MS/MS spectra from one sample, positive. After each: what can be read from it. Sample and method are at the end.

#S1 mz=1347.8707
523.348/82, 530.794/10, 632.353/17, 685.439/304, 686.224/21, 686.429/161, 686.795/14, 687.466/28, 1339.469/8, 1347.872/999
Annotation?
The ion is C84H126NaO8P2+. Another ion of the same compound would help confirm this. Retention time: 3.8 min.

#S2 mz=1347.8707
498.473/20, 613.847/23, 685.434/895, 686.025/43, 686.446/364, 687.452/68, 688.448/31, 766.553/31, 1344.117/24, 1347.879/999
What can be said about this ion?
The ion is C84H126NaO8P2+. Another ion of the same compound would help confirm this. Some main peaks are unassigned, so the spectrum may be mixed. Retention time: 3.8 min.

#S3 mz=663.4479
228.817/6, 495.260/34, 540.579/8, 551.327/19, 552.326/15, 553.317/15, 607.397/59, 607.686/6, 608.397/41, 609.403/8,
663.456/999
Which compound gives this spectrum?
The ion is C42H64O4P+. This scan alone may not settle the call. Retention time: 3.8 min.

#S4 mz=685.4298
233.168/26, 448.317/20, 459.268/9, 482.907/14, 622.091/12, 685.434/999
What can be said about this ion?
Ion formula probably C42H63NaO4P+. Another ion of the same compound would help confirm this. Retention time: 3.8 min.

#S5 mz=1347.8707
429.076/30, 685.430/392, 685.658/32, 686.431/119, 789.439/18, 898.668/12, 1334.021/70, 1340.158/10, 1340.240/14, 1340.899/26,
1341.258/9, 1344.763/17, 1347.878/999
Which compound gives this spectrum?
The ion is C84H126NaO8P2+. Another ion of the same compound would help confirm this. Retention time: 3.8 min.

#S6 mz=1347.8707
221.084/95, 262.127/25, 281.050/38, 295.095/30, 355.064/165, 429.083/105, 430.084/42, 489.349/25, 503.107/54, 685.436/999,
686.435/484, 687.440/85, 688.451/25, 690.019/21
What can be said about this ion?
The ion is C84H126NaO8P2+. Another ion of the same compound would help confirm this. Some main peaks are unassigned, so the spectrum may be mixed. Retention time: 3.8 min.

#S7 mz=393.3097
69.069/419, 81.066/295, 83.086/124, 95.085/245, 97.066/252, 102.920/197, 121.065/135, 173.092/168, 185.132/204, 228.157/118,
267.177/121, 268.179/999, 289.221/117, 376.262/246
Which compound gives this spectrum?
Ion formula probably C28H41O+. This scan alone may not settle the call. (p = 0.70). Retention time: 3.8 min.
Peak formulas, by exact mass: 69.069 C5H9+; 83.086 C6H11+; 95.085 C7H11+; 97.066 C6H9O+; 121.065 C8H9O+; 185.132 C14H17+

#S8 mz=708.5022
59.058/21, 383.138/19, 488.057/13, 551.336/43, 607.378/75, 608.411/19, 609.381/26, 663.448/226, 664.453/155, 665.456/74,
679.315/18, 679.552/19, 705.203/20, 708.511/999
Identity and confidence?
Tentative formulas, best first: C40H70NO9+ 0.24. Neutral losses: C2H7N to 663.448. Retention time: 3.9 min.

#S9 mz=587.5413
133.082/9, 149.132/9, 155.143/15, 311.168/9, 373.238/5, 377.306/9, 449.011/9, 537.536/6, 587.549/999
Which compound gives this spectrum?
Ion formula probably C36H72N2NaO2+. Another ion of the same compound would help confirm this. Retention time: 3.9 min.

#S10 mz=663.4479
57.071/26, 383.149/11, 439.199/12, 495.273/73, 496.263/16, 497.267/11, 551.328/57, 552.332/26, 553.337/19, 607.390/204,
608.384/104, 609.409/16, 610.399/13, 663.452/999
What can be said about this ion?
Likely Tris(2,4-di-tert-butylphenyl)phosphate, CC(C)(C)c1ccc(OP(=O)(Oc2ccc(C(C)(C)C)cc2C(C)(C)C)Oc2ccc(C(C)(C)C)cc2C(C)(C)C)c(C(C)(C)C)c1 (C42H63O4P, [M+H]+). (p = 0.87). Retention time: 3.9 min.
Ranked candidates for C42H63O4P [M+H]+: Tris(2,4-di-tert-butylphenyl)phosphate, CC(C)(C)c1ccc(OP(=O)(Oc2ccc(C(C)(C)C)cc2C(C)(C)C)Oc2ccc(C(C)(C)C)cc2C(C)(C)C)c(C(C)(C)C)c1, p=87%; none of these, p=13%
Peak formulas, by exact mass: 57.071 C4H9+ (*C(C)(C)C); 439.199 C26H32O4P+; 551.328 C34H48O4P+; 553.337 C34H50O4P+; 607.390 C38H56O4P+; 609.409 C38H58O4P+; 663.452 C42H64O4P+ precursor

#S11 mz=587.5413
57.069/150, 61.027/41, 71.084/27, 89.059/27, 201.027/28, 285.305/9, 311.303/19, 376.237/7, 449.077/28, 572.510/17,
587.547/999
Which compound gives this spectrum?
Likely formula C36H72N2O2 ([M+Na]+, ion C36H72N2NaO2+). Another ion of the same compound would help confirm this. (p = 0.74). Retention time: 3.9 min.
Peak formulas, by exact mass: 57.069 C4H9+; 61.027 C2H5O2+; 71.084 C5H11+; 311.303 C19H39N2O+; 587.547 C36H72N2NaO2+ precursor

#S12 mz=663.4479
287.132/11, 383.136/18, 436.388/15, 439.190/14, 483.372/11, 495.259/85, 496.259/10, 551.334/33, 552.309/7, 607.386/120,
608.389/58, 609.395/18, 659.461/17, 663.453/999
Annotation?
The ion is C42H64O4P+. This scan alone may not settle the call. Retention time: 3.9 min.

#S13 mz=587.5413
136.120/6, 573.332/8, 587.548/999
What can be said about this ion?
The ion is C36H72N2NaO2+. Another ion of the same compound would help confirm this. Retention time: 3.9 min.

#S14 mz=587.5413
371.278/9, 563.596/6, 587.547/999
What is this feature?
The ion is C36H72N2NaO2+. Another ion of the same compound would help confirm this. Retention time: 3.9 min.

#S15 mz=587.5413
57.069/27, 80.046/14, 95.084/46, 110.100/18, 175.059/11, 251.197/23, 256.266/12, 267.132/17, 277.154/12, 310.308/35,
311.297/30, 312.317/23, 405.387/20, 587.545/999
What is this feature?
The ion is C36H72N2NaO2+. Another ion of the same compound would help confirm this. Retention time: 3.9 min.

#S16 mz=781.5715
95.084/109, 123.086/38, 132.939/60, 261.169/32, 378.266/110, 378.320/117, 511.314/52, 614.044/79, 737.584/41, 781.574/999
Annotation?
Ion formula probably C45H82O8P+. (p = 0.59). Retention time: 3.9 min.
Peak formulas, by exact mass: 95.084 C7H11+; 261.169 C13H25O5+; 511.314 C28H48O6P+; 737.584 C44H82O6P+; 781.574 C45H82O8P+ precursor

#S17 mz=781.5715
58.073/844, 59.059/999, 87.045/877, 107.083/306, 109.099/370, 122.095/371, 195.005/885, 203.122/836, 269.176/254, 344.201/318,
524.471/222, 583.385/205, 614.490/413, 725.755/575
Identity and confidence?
By mass alone: 87.045 C4H7O2+, 59.059 C2H7N2+. Retention time: 3.9 min.

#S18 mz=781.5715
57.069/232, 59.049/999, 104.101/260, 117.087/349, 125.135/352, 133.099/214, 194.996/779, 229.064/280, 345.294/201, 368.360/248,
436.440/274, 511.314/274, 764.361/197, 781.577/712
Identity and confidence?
By mass alone: 59.049 C3H7O+, 57.069 C4H9+. Retention time: 3.9 min.

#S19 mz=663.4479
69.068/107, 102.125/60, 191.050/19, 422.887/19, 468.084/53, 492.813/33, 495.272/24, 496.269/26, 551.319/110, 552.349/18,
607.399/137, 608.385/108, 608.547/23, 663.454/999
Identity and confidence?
Likely formula C42H63O4P ([M+H]+, ion C42H64O4P+). Retention time: 4.0 min.

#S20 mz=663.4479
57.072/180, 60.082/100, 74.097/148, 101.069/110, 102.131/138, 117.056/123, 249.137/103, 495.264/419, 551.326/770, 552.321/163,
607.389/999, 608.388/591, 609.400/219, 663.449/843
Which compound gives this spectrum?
Likely formula C42H63O4P ([M+H]+, ion C42H64O4P+). This scan alone may not settle the call. (p = 0.75). Retention time: 4.0 min.
Ranked candidates for C42H63O4P [M+H]+: Tris(2,4-di-tert-butylphenyl)phosphate, CC(C)(C)c1ccc(OP(=O)(Oc2ccc(C(C)(C)C)cc2C(C)(C)C)Oc2ccc(C(C)(C)C)cc2C(C)(C)C)c(C(C)(C)C)c1, p=19%; tris(2,6-ditert-butylphenyl) phosphate, CC(C)(C)c1cccc(C(C)(C)C)c1OP(=O)(Oc1c(C(C)(C)C)cccc1C(C)(C)C)Oc1c(C(C)(C)C)cccc1C(C)(C)C, p=4%; tris(2,3-ditert-butylphenyl) phosphate, CC(C)(C)c1cccc(OP(=O)(Oc2cccc(C(C)(C)C)c2C(C)(C)C)Oc2cccc(C(C)(C)C)c2C(C)(C)C)c1C(C)(C)C, p=3%; tris(2,5-ditert-butylphenyl) phosphate, CC(C)(C)c1ccc(C(C)(C)C)c(OP(=O)(Oc2cc(C(C)(C)C)ccc2C(C)(C)C)Oc2cc(C(C)(C)C)ccc2C(C)(C)C)c1, p=3%; none of these, p=71%
Peak formulas, by exact mass: 495.264 C30H40O4P+; 551.326 C34H48O4P+; 607.389 C38H56O4P+; 609.400 C38H58O4P+; 663.449 C42H64O4P+ precursor

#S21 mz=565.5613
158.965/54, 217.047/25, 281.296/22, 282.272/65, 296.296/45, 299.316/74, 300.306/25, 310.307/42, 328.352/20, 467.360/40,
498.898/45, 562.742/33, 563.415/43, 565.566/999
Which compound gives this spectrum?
The ion is C36H73N2O2+. This scan alone may not settle the call. Retention time: 4.0 min.

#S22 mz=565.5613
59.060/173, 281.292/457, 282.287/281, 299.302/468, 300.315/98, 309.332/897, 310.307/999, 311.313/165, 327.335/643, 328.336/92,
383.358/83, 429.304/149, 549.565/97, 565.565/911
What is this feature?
Ion formula probably C36H73N2O2+. (p = 0.70). Retention time: 4.0 min.
Ranked candidates for C36H72N2O2 [M+H]+: N-[2-(hexadecanoylamino)ethyl]octadecanamide, CCCCCCCCCCCCCCCCCC(=O)NCCNC(=O)CCCCCCCCCCCCCCC, p=30%; N-[4-(hexadecanoylamino)butyl]hexadecanamide, CCCCCCCCCCCCCCCC(=O)NCCCCNC(=O)CCCCCCCCCCCCCCC, p=12%; none of these, p=58%
Peak formulas, by exact mass: 59.060 C2H7N2+; 281.292 C18H37N2+; 299.302 C18H39N2O+; 310.307 C20H40NO+; 327.335 C20H43N2O+; 383.358 C23H47N2O2+; 565.565 C36H73N2O2+ precursor

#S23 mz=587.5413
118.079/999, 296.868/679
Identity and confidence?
The ion is C36H72N2NaO2+. Another ion of the same compound would help confirm this. Retention time: 4.0 min.

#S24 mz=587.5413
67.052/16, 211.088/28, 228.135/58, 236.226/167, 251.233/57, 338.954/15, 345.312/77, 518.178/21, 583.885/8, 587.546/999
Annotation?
Tentatively N-[2-(hexadecanoylamino)ethyl]octadecanamide, CCCCCCCCCCCCCCCCCC(=O)NCCNC(=O)CCCCCCCCCCCCCCC or a related isomer (C36H72N2O2, [M+Na]+). Another ion of the same compound would help confirm this. (p = 0.69). Retention time: 4.0 min.
Peak formulas, by exact mass: 251.233 C15H32NaO+; 345.312 C22H42NaO+; 587.546 C36H72N2NaO2+ precursor

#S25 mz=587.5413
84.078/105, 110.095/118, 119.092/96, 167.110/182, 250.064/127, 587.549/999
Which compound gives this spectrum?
The ion is C36H72N2NaO2+. Another ion of the same compound would help confirm this. Retention time: 4.0 min.

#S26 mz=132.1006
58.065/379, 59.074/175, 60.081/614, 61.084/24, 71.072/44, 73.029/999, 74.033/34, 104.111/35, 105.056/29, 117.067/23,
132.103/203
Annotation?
Likely formula C6H13NO2 ([M+H]+, ion C6H14NO2+). (p = 0.75). Retention time: 4.0 min.
Peak formulas, by exact mass: 58.065 C3H8N+; 60.081 C3H10N+; 73.029 C3H5O2+; 132.103 C6H14NO2+ precursor

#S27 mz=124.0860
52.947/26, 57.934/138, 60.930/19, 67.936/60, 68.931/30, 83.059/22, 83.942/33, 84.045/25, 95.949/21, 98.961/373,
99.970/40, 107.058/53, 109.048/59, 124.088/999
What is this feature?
Likely formula C6H9N3 ([M+H]+, ion C6H10N3+). Retention time: 4.0 min.

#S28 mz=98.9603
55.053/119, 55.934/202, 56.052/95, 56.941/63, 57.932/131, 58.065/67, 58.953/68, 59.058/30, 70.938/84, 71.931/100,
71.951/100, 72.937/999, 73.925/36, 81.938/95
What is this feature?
Reads as inorganic or metal-containing ion. (p = 0.80). Retention time: 4.1 min.

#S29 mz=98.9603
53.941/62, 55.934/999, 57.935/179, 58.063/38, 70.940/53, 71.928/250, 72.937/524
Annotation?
Reads as inorganic or metal-containing ion. (p = 0.80). Retention time: 4.1 min.

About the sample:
Species: Antarctic bacteria
MS platform: Agilent QTOF
Dataset: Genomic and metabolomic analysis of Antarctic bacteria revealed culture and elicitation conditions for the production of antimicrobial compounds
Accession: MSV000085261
